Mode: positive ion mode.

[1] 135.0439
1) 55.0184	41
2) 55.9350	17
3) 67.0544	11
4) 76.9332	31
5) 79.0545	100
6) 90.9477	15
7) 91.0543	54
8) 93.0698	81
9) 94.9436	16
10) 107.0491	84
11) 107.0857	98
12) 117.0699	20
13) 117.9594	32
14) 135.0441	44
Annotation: Composition C8H7O2+; not identified further. Possibly formed in the source. Elutes at 247 s.

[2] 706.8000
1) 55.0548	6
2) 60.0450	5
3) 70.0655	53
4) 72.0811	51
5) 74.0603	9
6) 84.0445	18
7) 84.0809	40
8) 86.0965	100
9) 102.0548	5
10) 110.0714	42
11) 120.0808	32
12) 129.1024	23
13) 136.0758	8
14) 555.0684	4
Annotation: Low-mass fragments fit 136.0758 C8H10NO+, 129.1024 C6H13N2O+, 120.0808 C8H10N+, 110.0714 C5H8N3+, 86.0965 C5H12N+, 84.0809 C5H10N+, 84.0445 C4H6NO+, 74.0603 C3H8NO+, 72.0811 C4H10N+, 70.0655 C4H8N+, 60.0450 C2H6NO+, 55.0548 C4H7+. Commonly read as 120.0808 (phenylalanine immonium), 110.0714 (histidine immonium), 86.0965 (leucine or isoleucine immonium), though other structures fit. Formula: undetermined. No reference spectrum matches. Elutes at 268 s.

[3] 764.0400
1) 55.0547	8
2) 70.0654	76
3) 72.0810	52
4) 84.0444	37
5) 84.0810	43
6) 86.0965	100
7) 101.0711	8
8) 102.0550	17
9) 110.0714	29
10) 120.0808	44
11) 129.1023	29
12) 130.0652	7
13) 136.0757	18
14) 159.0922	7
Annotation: Low-mass fragments fit 159.0922 C10H11N2+, 136.0757 C8H10NO+, 130.0652 C9H8N+, 129.1023 C6H13N2O+, 120.0808 C8H10N+, 110.0714 C5H8N3+, 102.0550 C4H8NO2+, 101.0711 C4H9N2O+, 86.0965 C5H12N+, 84.0810 C5H10N+, 84.0444 C4H6NO+, 72.0810 C4H10N+, 70.0654 C4H8N+, 55.0547 C4H7+. Commonly read as 136.0757 (tyrosine immonium), 120.0808 (phenylalanine immonium), 110.0714 (histidine immonium), though other structures fit. Formula: undetermined. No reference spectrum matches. Elutes at 282 s.

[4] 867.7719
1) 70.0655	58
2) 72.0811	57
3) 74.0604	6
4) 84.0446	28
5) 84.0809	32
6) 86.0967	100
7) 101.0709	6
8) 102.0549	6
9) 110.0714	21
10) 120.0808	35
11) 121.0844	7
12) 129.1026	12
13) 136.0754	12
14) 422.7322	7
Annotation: Low-mass fragments fit 129.1026 C6H13N2O+, 120.0808 C8H10N+, 110.0714 C5H8N3+, 102.0549 C4H8NO2+, 101.0709 C4H9N2O+, 86.0967 C5H12N+, 84.0809 C5H10N+, 84.0446 C4H6NO+, 74.0604 C3H8NO+, 72.0811 C4H10N+, 70.0655 C4H8N+. Commonly read as 120.0808 (phenylalanine immonium), 110.0714 (histidine immonium), 86.0967 (leucine or isoleucine immonium), though other structures fit. Formula: undetermined. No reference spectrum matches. Elutes at 287 s.

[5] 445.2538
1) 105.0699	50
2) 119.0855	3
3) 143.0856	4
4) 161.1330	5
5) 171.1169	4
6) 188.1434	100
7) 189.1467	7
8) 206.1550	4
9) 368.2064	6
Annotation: Low-mass fragments fit 105.0699 C8H9+. Ranked ion formulas (unconfirmed): C21H37N2O8+ 0.36. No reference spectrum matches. Elutes at 307 s.

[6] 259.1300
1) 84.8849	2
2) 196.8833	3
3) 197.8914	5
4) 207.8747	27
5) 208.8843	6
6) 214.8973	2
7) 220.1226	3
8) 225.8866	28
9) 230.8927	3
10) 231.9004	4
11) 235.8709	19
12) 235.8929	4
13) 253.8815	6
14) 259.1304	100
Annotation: Composition C14H20NaO3+; not identified further. This ion alone may not settle the call. Elutes at 314 s.

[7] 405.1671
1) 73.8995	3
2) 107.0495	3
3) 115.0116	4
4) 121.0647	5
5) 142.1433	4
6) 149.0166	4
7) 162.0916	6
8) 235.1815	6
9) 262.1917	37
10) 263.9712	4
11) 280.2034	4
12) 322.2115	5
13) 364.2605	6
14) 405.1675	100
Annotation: Low-mass fragments fit 121.0647 C8H9O+, 107.0495 C7H7O+. Formula: undetermined. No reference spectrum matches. Elutes at 333 s.

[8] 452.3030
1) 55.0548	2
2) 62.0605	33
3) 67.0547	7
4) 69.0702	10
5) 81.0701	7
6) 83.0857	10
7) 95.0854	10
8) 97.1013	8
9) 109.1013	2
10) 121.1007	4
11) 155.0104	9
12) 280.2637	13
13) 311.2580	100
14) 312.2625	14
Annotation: Low-mass fragments fit 97.1013 C7H13+, 95.0854 C7H11+, 83.0857 C6H11+, 81.0701 C6H9+, 69.0702 C5H9+, 67.0547 C5H7+, 62.0605 C2H8NO+. Ranked ion formulas (unconfirmed): C22H46NO6S+ 0.15. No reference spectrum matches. Elutes at 344 s.

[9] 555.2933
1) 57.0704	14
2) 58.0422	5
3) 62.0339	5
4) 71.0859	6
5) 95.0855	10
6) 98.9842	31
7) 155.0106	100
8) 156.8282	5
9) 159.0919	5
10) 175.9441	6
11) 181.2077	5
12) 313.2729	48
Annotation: Tentatively the lipid LPI 16:0 (C25H49O12P, [M+H-H2O]+). Elutes at 426 s.
Annotated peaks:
- 313.2729 C19H37O3+
- 155.0106 C3H8O5P+
- 98.9842 H4O4P+
- 95.0855 C7H11+
- 71.0859 C5H11+
- 57.0704 C4H9+

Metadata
Organism or sample type: Mus musculus
Mass spectrometer: Q Exactive
Preparation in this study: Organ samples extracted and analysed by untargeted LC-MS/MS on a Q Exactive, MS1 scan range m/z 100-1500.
Sample metadata: sex: female; material: brain
Study: ABX 3D Mouse Plates 22-28
